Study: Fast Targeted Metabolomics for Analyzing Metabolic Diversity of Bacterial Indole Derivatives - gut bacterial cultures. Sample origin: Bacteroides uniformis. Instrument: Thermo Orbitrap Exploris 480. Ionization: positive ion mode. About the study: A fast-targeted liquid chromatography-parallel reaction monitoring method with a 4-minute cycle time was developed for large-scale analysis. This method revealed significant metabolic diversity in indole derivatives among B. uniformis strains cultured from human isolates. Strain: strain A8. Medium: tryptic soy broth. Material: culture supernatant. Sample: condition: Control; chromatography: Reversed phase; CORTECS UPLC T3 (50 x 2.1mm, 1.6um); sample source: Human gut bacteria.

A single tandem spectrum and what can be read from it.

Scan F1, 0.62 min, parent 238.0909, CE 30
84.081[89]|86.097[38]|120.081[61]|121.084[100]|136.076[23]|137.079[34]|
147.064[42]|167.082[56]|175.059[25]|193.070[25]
Ion formula probably C11H13N2O4+. The selected precursor is its M+1 isotope peak.
